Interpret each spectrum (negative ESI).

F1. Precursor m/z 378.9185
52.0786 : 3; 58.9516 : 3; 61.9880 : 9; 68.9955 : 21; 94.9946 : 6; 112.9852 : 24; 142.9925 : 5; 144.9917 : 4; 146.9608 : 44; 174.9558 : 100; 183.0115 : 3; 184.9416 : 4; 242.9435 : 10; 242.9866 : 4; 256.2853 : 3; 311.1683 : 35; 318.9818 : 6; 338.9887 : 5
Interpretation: Likely inorganic or metal-containing ion. Estimated probability 0.80. The spectrum may be mixed. RT 549 s. Energy setting: 35.

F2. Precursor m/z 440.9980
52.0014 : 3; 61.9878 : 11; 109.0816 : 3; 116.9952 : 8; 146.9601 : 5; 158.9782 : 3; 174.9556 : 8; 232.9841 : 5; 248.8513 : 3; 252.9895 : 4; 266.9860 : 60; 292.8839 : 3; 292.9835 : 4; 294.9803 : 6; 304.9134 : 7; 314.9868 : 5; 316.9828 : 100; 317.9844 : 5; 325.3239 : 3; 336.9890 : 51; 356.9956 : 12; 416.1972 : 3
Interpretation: Likely inorganic or metal-containing ion. Estimated probability 0.80. RT 551 s. Energy setting: 35.

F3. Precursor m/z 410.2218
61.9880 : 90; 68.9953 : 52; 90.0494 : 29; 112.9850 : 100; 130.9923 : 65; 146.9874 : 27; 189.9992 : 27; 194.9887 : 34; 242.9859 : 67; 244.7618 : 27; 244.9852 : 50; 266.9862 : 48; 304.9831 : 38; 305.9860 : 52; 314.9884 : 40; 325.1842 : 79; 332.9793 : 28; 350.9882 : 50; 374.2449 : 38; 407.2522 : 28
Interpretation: Best ion formula, uncertain: C21H33ClN3O3-. This ion alone may not settle the call. Some main peaks are unassigned, so the spectrum may be mixed. RT 567 s. Energy setting: 35.

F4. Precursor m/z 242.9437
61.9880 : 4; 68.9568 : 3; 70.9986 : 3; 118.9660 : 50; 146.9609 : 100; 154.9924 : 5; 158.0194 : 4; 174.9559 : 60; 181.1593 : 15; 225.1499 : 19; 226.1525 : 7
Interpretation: Likely inorganic or metal-containing ion. A better scan would help confirm this. Estimated probability 0.78. RT 552 s. Energy setting: 35.

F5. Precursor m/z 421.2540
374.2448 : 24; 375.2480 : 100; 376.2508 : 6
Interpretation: Ion formula C22H34N3O5-; adduct and structure open. What was isolated is the M+1 isotope of that ion. RT 567 s. Energy setting: 35.

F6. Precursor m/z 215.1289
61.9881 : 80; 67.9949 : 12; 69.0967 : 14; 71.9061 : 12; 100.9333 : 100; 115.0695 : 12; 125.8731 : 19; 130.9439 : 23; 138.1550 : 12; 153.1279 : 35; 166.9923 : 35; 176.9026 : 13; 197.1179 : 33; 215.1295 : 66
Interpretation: Ion formula C11H19O4-; adduct and structure open. Some main peaks are unassigned, so the spectrum may be mixed. RT 548 s. Energy setting: 35.

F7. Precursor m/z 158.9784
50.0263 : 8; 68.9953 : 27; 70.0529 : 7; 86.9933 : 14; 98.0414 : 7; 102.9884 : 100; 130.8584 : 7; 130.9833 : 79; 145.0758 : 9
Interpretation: Probably not a sample metabolite as such: magnesium adduct ion, MgC3H3O6-. Estimated probability 0.86. RT 550 s. Energy setting: 35.

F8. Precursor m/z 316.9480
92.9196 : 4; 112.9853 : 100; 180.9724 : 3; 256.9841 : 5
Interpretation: Likely inorganic or metal-containing ion. Estimated probability 0.80. RT 549 s. Energy setting: 35.

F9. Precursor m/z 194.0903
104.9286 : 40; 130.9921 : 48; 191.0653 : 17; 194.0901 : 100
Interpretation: Ion formula C11H13O3-; adduct and structure open. What was isolated is the M+1 isotope of that ion. RT 557 s. Energy setting: 35.

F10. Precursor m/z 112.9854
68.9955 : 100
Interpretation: [M-H]- of C2HF3O2, probably Trifluoroacetic acid, O=C(O)C(F)(F)F. Estimated probability 0.81. RT 549 s. Energy setting: 35.
Peaks: 68.9955 = CF3- loss of CO2
Chance of each structure for C2HF3O2 [M-H]-: Trifluoroacetic acid, O=C(O)C(F)(F)F (0.81); not listed (0.19)

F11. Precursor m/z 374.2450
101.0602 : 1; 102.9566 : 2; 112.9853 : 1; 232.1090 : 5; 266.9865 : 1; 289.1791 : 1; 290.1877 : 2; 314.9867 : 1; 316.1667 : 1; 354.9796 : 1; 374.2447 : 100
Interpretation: Tentatively CC(C)(C)C(=O)Nc1cc(NC(=O)C(C)(C)C)cc(NC(=O)C(C)(C)C)c1 (C21H33N3O3, [M-H]-). Likely class: Benzene and substituted derivatives. Estimated probability 0.61. RT 567 s. Energy setting: 35.
Peaks: 101.0602 = C5H9O2-; 232.1090 = C12H14N3O2-; 289.1791 = C16H23N3O2-•; 290.1877 = C16H24N3O2- loss of C5H8O; 316.1667 = C17H22N3O3- loss of C4H10; 374.2447 = precursor
Chance of each structure for C21H33N3O3 [M-H]-: CC(C)(C)C(=O)Nc1cc(NC(=O)C(C)(C)C)cc(NC(=O)C(C)(C)C)c1 (0.61); CC(C)(C)C(=O)Nc1ccc(NC(=O)C(C)(C)C)c(NC(=O)C(C)(C)C)c1 (0.03); not listed (0.36)

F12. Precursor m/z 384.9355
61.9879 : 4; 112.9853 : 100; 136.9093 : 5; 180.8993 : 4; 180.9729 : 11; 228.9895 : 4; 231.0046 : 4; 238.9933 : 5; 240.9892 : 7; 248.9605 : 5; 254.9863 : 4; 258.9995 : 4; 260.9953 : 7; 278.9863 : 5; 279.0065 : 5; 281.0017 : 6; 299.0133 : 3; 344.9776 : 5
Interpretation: Probably not a sample metabolite as such: salt cluster ion, C6O6F9Na2-. Estimated probability 0.96. The spectrum may be mixed. RT 561 s. Energy setting: 35.

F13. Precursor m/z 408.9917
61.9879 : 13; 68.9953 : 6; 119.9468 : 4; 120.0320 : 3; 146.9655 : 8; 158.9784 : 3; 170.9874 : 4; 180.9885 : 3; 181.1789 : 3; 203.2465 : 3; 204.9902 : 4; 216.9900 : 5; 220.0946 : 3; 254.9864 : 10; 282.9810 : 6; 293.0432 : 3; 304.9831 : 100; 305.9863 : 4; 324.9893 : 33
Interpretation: Likely inorganic or metal-containing ion. Estimated probability 0.80. RT 548 s. Energy setting: 35.

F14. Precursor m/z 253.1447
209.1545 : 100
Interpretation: Tentatively C=C1C(=O)OC(CCCCCCCC)C1C(=O)O (C14H22O4, [M-H]-). Estimated probability 0.61. RT 557 s. Energy setting: 35.
Peaks: 209.1545 = C13H21O2- loss of CO2
Chance of each structure for C14H22O4 [M-H]-: C=C1C(=O)OC(CCCCCCCC)C1C(=O)O (0.61); not listed (0.39)

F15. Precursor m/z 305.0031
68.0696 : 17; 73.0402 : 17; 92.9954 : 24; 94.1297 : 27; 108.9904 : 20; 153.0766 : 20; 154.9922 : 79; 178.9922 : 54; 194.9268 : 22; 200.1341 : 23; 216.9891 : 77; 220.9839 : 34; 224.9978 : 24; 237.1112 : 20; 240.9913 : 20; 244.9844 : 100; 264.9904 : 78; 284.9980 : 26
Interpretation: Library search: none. Formula: undetermined. RT 547 s. Energy setting: 35.

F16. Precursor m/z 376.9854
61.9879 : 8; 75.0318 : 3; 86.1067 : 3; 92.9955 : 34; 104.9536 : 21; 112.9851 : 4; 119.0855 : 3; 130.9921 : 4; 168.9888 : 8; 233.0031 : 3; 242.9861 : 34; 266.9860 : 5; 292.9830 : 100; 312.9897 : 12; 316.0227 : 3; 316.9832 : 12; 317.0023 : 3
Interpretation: Likely inorganic or metal-containing ion. Estimated probability 0.80. RT 547 s. Energy setting: 35.

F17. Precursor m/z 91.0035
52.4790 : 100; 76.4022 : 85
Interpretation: Likely inorganic or metal-containing ion. A better scan would help confirm this. Estimated probability 0.78. RT 565 s. Energy setting: 35.

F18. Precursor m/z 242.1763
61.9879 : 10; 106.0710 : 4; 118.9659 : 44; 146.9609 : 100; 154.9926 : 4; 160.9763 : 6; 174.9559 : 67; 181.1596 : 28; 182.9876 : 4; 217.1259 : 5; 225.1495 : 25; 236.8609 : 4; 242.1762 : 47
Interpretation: Likely formula C13H25NO3 ([M-H]-, ion C13H24NO3-). Some main peaks are unassigned, so the spectrum may be mixed. RT 553 s. Energy setting: 35.

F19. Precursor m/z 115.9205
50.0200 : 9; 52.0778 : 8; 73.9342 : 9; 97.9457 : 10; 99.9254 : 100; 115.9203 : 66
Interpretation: Likely inorganic or metal-containing ion. Estimated probability 0.65. RT 562 s. Energy setting: 35.

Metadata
Species: Vibrio cholerae
Instrument: Thermo Fusion Orbitrap
Sample: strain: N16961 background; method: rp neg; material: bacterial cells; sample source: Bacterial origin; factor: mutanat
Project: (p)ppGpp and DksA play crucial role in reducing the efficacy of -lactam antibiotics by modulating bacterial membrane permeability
